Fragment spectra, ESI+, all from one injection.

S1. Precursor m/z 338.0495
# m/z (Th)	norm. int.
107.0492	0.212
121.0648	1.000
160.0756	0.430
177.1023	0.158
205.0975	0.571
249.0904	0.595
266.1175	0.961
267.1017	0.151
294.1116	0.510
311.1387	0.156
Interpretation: Small ions: 121.0648 C8H9O+, 107.0492 C7H7O+. Formula: undetermined. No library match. Elutes at 0.6 min.

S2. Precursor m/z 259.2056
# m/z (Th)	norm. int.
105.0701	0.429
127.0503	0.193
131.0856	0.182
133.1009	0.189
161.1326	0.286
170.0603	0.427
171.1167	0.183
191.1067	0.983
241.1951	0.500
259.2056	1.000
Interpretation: Ion formula C18H27O+; adduct and structure open. Elutes at 0.5 min.
Fragment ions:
- 259.2056 = C18H27O+ (precursor)
- 241.1951 = C18H25+
- 171.1167 = C13H15+
- 161.1326 = C12H17+
- 133.1009 = C10H13+
- 131.0856 = C10H11+
- 105.0701 = C8H9+

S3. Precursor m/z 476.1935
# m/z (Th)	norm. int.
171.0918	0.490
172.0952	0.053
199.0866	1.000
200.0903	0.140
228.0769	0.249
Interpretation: Tentatively Fumiquinazoline E, COC1(C)N=C(O)C(CC2(O)c3ccccc3N3C(=O)C(C)NC32)n2c1nc1ccccc1c2=O (C25H25N5O5, [M+H]+). Likely class: Diazanaphthalenes. Elutes at 0.6 min.
Fragment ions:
- 228.0769 = C12H10N3O2+
- 199.0866 = C12H11N2O+
- 171.0918 = C11H11N2+
Structure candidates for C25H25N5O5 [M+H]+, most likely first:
- Fumiquinazoline E, COC1(C)N=C(O)C(CC2(O)c3ccccc3N3C(=O)C(C)NC32)n2c1nc1ccccc1c2=O: 0.70
- none of these: 0.30

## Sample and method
Species: Homo sapiens
Instrument: Q Exactive
Clinical group: cystic fibrosis
Extract: methanol, then water/methanol 4:1
Method: HILIC positive DDA Q Exactive
Aspergillus reads: present
Treatment: tobramycin
Material: sputum
Title: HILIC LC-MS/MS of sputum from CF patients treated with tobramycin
Tags: Cystic fibrosis, HILIC, Sputum
